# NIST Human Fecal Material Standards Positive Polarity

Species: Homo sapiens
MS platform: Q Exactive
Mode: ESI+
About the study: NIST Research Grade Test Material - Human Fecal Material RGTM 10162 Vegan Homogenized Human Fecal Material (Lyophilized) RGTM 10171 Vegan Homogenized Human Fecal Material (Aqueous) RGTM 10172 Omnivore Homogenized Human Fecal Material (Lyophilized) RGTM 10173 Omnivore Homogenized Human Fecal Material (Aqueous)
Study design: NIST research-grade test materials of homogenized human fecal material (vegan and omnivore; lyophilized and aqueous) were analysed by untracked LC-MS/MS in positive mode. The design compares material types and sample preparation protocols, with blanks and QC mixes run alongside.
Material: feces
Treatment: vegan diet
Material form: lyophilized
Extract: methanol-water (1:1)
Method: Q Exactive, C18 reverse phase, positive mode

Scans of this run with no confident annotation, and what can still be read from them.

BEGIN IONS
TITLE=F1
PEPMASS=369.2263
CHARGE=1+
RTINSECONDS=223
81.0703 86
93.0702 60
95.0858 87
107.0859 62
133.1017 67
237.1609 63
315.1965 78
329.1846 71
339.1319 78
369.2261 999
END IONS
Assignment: Tentatively the lipid FA 18:1;O4 (C18H34O6, [M+Na]+). This ion alone may not settle the call. Confidence 0.77.
Peak assignments: m/z 81.0703 C6H9+; m/z 93.0702 C7H9+; m/z 95.0858 C7H11+; m/z 107.0859 C8H11+; m/z 133.1017 C10H13+; m/z 369.2261 C18H34NaO6+ precursor

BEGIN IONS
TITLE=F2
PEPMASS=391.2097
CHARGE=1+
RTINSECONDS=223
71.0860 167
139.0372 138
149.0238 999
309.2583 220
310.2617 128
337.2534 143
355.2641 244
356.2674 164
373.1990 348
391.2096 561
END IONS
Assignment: Best ion formula, uncertain: C20H32NaO6+. Confidence 0.83.
Peak assignments: m/z 71.0860 C5H11+; m/z 139.0372 C5H8NaO3+; m/z 149.0238 C8H5O3+; m/z 373.1990 C20H30NaO5+; m/z 391.2096 C20H32NaO6+ precursor

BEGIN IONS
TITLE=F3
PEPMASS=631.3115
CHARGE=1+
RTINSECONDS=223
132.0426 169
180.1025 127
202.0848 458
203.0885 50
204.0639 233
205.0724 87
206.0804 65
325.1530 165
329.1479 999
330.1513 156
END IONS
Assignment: Best ion formula, uncertain: C33H44N4NaO7+. Confidence 0.51.
Peak assignments: m/z 132.0426 C6H7NNaO+; m/z 180.1025 C10H14NO2+; m/z 202.0848 C10H13NNaO2+; m/z 204.0639 C9H11NNaO3+; m/z 325.1530 C17H22N2NaO3+; m/z 329.1479 C16H22N2NaO4+
Candidates for C33H44N4O7 [M+Na]+, with the chance of each: CCC1=C(C)C(Cc2[nH]c(Cc3[nH]c(CC4NC(=O)C(C)=C4CCO)c(C)c3CCC(=O)O)c(CCC(=O)O)c2C)NC1=O: 25%; none of these: 75%
